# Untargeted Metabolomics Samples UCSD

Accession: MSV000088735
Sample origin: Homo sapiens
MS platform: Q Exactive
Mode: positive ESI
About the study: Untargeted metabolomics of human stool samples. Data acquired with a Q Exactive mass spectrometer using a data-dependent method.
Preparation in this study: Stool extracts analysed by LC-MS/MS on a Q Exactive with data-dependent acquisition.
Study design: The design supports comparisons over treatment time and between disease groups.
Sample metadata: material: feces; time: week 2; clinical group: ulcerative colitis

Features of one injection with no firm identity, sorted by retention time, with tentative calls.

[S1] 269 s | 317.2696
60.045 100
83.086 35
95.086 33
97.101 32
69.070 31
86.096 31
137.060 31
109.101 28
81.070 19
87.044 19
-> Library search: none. No confident formula. Fragments with one fitting formula: 109.101 C8H13+, 97.101 C7H13+, 95.086 C7H11+, 87.044 C4H7O2+, 86.096 C5H12N+, 83.086 C6H11+, 81.070 C6H9+, 69.070 C5H9+, 60.045 C2H6NO+. Possible markers: 86.096 (leucine or isoleucine immonium).

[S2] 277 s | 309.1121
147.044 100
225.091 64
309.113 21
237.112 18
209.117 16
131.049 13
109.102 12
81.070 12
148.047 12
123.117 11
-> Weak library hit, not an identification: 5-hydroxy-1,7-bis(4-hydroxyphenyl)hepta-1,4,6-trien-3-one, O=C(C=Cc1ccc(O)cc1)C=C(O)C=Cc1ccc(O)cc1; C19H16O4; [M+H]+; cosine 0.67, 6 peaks. Ranked ion formulas (unconfirmed): C19H17O4+ 0.83. If right, neutral C19H16O4, [M+H]+. If C19H17O4+: main product ions: 225.091 C15H13O2+, 147.044 C9H7O2+, 131.049 C9H7O+, 81.070 C6H9+.

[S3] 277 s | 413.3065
85.028 100 C4H5O2+
413.308 48 C27H41O3+ precursor
95.086 42 C7H11+
109.101 33 C8H13+
60.081 29
81.070 27 C6H9+
121.101 26 C9H13+
135.117 22 C10H15+
69.070 20 C5H9+
67.055 19 C5H7+
-> Tentative composition C27H41O3+. This scan alone may not settle the call. Estimated probability 0.70.

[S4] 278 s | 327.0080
98.984 100
174.992 15
95.086 4 C7H11+
251.000 4
176.989 4
81.070 3
73.040 3
-> Tentative composition C9H19Cl3O4P+. Estimated probability 0.80.
Chance of each structure for C9H18Cl3O4P [M+H]+: Tris(2-chloropropyl) phosphate, CC(Cl)COP(=O)(OCC(C)Cl)OCC(C)Cl (0.37) | Tris(1-chloro-2-propyl)phosphate, CC(CCl)OP(=O)(OC(C)CCl)OC(C)CCl (0.17) | bis(1-chloropropan-2-yl) 2-chloropropyl phosphate, CC(Cl)COP(=O)(OC(C)CCl)OC(C)CCl (0.06) | 1-chloropropan-2-yl bis(2-chloropropyl) phosphate, CC(Cl)COP(=O)(OCC(C)Cl)OC(C)CCl (0.04) | Tris(3-chloropropyl) phosphate, O=P(OCCCCl)(OCCCCl)OCCCCl (0.04) | not listed (0.32)

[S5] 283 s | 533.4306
159.149 100 C8H19N2O+
142.123 42 C8H16NO+
497.411 32 C32H53N2O2+ (2 H2O lost)
412.187 29
86.097 22 C5H12N+
72.081 16 C4H10N+
515.422 16 C32H55N2O3+ (H2O lost)
81.070 13 C6H9+
160.153 12
498.411 12
-> C32H57N2O4+; most likely C32H56N2O4 as [M+H]+. No structure assigned. Class: Steroids and steroid derivatives. Estimated probability 0.85.
Chance of each structure for C32H56N2O4 [M+H]+: CCC(=O)NCCCCCNC(=O)CCC(C)C1CCC2C3CCC4CC(O)CCC4(C)C3CC(O)C12C (in silico) (0.18) | not listed (0.82)

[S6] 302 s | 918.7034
397.310 100 C27H41O2+
415.321 80 C27H43O3+
398.313 29
416.325 27
468.368 20 C27H50NO5+
145.102 9 C11H13+
91.892 6
403.437 6
629.618 6
410.061 5
-> C54H96NO10+; most likely C27H46O5 as [2M+NH4]+. No structure assigned. Another ion of the same compound would help confirm this. Estimated probability 0.85.

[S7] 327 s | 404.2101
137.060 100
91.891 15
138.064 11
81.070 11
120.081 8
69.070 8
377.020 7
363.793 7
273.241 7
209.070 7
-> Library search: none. No confident formula. Fragments with one fitting formula: 137.060 C8H9O2+, 120.081 C8H10N+, 81.070 C6H9+, 69.070 C5H9+.

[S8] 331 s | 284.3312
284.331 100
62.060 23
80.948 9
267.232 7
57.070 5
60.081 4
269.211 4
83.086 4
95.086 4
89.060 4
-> Tentative composition C19H42N+. The call may need more than this one scan.

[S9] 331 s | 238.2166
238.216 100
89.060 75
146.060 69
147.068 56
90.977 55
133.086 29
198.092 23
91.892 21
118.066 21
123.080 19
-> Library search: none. No confident formula. Fragments with one fitting formula: 123.080 C8H11O+.

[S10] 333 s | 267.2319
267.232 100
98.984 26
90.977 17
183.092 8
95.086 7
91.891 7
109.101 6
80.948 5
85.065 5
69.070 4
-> Tentative composition C17H31O2+.

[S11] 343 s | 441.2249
90.977 100
85.029 46 C4H5O2+
158.964 32
95.086 21 C7H11+
109.101 18 C8H13+
133.102 14 C10H13+
165.091 13 C10H13O2+
81.070 12 C6H9+
123.117 11 C9H15+
107.086 10 C8H11+
-> Composition C24H34NaO6+; not identified further. Class: Prenol lipids. Another ion of the same compound would help confirm this. Estimated probability 0.97.

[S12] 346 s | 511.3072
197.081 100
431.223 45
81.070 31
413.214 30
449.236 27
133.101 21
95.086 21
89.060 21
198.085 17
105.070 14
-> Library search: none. No confident formula. Fragments with one fitting formula: 133.101 C10H13+, 105.070 C8H9+, 95.086 C7H11+, 89.060 C4H9O2+, 81.070 C6H9+. Possible markers: 89.060 (polyethylene glycol unit).

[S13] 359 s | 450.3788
166.086 100 C9H12NO2+
120.081 99
167.090 55
121.084 53
90.977 26
151.076 21 C9H11O2+
95.085 11 C7H11+
91.890 11
168.093 10
81.070 8 C6H9+
-> Composition C24H52NO6+; not identified further. This scan alone may not settle the call. Estimated probability 0.93.

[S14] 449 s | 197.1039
110.071 100 C5H8N3+ (C3H5NO2 lost)
151.098 91 C7H11N4+ (CH2O2 lost)
179.093 69 C8H11N4O+ (H2O lost)
137.082 63 C6H9N4+ (C2H4O2 lost)
112.087 54 C5H10N3+ (C3H3NO2 lost)
155.093 47 C6H11N4O+ (C2H2O lost)
113.082 42 C4H9N4+ (C4H4O2 lost)
85.076 41 C4H9N2+
111.092 38 C6H11N2+ (C2H2N2O2 lost)
138.103 35 C7H12N3+ (CHNO2 lost)
-> Tentative composition C8H13N4O2+. Estimated probability 0.72.
